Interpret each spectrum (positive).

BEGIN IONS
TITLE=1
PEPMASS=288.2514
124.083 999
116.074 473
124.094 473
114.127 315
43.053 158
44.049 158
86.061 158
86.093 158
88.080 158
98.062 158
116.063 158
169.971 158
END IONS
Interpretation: Fragments with one fitting formula: 114.127 C7H16N+, 86.061 C4H8NO+, 44.049 C2H6N+. Elutes at 131 s.

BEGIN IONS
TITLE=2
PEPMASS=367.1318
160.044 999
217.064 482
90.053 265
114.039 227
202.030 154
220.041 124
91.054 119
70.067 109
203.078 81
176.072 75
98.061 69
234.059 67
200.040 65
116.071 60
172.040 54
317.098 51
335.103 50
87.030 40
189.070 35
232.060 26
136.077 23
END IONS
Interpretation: [M+H]+ of C17H22N2O5S; a weak lead is COC(=O)C(NC(=O)Cc1ccccc1)C1NC(C(=O)O)C(C)(C)S1 or something close to it. (p = 0.51). Elutes at 131 s.
Structure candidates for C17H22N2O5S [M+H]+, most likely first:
  0.29 COC(=O)C(NC(=O)Cc1ccccc1)C1NC(C(=O)O)C(C)(C)S1
  0.71 not listed
Peak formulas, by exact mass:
  90.053 = C3H8NO2+
  91.054 = C7H7+
  98.061 = C5H8NO+
  116.071 = C5H10NO2+
  160.044 = C6H10NO2S+
  172.040 = C10H6NO2+
  176.072 = C10H10NO2+
  220.041 = C11H10NO2S+
  234.059 = C12H12NO2S+
  317.098 = C16H17N2O3S+ (loss of CH6O2)
  335.103 = C16H19N2O4S+ (loss of CH4O)

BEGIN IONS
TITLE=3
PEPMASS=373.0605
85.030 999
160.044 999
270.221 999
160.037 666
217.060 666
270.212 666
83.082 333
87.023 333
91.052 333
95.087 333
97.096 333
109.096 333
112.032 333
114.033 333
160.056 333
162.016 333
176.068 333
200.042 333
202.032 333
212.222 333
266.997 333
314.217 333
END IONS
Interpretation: Ion formula C16H18KN2O4S+; adduct and structure open. Another ion of the same compound would help confirm this. Elutes at 131 s.

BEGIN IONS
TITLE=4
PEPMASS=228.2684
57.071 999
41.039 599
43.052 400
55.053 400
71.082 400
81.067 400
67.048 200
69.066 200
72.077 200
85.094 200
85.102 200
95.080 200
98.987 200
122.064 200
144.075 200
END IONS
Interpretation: Fragments with one fitting formula: 85.102 C6H13+, 57.071 C4H9+. Elutes at 133 s.

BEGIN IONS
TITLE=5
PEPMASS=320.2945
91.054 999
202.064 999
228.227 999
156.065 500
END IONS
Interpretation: Best ion formula, uncertain: C21H38NO+. A better scan would help confirm this. Much of the strong signal is not assigned to this ion. Elutes at 133 s.

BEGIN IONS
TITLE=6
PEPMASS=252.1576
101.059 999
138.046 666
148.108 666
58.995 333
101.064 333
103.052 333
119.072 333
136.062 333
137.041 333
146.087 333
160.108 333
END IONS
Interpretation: Best ion formula, uncertain: C12H23NNaO3+. Another ion of the same compound would help confirm this. The spectrum may be mixed. Elutes at 134 s.

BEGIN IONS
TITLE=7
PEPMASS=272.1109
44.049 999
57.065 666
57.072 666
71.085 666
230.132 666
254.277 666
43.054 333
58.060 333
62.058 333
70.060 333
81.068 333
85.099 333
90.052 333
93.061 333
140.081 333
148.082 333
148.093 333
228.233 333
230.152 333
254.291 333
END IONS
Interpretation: Best ion formula, uncertain: C10H19NNaO6+. Another ion of the same compound would help confirm this. The spectrum may be mixed. Elutes at 134 s.

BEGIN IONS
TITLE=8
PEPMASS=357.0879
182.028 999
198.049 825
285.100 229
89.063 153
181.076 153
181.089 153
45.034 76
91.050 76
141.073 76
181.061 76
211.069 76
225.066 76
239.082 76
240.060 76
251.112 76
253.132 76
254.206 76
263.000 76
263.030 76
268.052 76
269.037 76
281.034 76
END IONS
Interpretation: [M+Na]+ of C16H18N2O4S; a weak lead is Penicillin G, CC1(C)SC2C(NC(=O)Cc3ccccc3)C(=O)N2C1C(=O)O or something close to it. (p = 0.56). Elutes at 134 s.
Structure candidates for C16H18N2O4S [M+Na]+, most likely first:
  0.56 Penicillin G, CC1(C)SC2C(NC(=O)Cc3ccccc3)C(=O)N2C1C(=O)O
  0.07 Cc1ccc(C(=O)NC2C(=O)N3C2SC(C)(C)C3C(=O)O)cc1
  0.37 not listed
Peak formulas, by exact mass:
  45.034 = C2H5O+
  91.050 = C2H7N2O2+
  141.073 = C8H13S+
  182.028 = C8H8NO2S+
  211.069 = C7H12N2NaO4+
  281.034 = C13H10N2NaO2S+ (loss of C3H8O2)

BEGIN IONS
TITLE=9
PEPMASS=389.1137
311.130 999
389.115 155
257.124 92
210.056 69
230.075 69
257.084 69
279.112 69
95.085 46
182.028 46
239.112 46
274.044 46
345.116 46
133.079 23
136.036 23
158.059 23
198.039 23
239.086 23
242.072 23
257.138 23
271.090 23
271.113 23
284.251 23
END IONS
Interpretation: Ion formula C17H22N2NaO5S+; adduct and structure open. Elutes at 134 s.

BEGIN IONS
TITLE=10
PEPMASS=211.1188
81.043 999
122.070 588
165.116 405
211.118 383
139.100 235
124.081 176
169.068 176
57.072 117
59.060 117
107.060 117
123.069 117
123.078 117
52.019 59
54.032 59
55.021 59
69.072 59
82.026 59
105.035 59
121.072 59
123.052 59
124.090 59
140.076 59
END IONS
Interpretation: Best ion formula, uncertain: C9H15N4O2+. The call may need more than this one scan. Elutes at 134 s.

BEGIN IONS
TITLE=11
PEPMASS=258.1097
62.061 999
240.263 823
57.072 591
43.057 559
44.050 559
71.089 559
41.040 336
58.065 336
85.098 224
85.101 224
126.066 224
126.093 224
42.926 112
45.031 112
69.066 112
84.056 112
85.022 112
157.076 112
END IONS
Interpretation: Fragments with one fitting formula: 85.101 C6H13+, 62.061 C2H8NO+, 58.065 C3H8N+, 44.050 C2H6N+, 41.040 C3H5+. The spectrum may be mixed. Elutes at 134 s.

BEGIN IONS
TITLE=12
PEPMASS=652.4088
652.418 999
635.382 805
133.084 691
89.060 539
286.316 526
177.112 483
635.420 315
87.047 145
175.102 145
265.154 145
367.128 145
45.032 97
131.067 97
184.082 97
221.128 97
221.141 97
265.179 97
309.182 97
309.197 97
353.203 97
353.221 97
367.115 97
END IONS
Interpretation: Precursor loses NH3 to 635.382. Fragments with one fitting formula: 89.060 C4H9O2+, 45.032 C2H5O+. Commonly read as 89.060 (polyethylene glycol unit), though other structures fit. Elutes at 135 s.

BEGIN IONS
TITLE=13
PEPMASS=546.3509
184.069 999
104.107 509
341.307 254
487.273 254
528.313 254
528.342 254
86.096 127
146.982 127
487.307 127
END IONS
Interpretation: Ion formula C26H54NNaO7P+; adduct and structure open. Elutes at 135 s.

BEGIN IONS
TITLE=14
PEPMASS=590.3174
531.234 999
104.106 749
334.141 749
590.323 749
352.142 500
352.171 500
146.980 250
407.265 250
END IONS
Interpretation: Best ion formula, uncertain: C30H50NNaO7P+. Another ion of the same compound would help confirm this. (p = 0.77) The spectrum may be mixed. Elutes at 135 s.
Peak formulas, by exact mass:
  104.106 = C5H14NO+
  590.323 = precursor

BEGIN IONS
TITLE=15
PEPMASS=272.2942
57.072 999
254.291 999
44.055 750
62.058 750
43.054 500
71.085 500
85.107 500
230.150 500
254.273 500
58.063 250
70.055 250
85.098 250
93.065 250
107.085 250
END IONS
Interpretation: Fragments with one fitting formula: 71.085 C5H11+, 43.054 C3H7+. Elutes at 136 s.

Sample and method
Source: Homo sapiens
Instrument: ABI Sciex 6600 TripleTOF
Strain: PLC/PRF/5 (PLC) hepatocellular carcinoma cell line
Genotype: circLARP2 knockout
Material: Cultured cells
This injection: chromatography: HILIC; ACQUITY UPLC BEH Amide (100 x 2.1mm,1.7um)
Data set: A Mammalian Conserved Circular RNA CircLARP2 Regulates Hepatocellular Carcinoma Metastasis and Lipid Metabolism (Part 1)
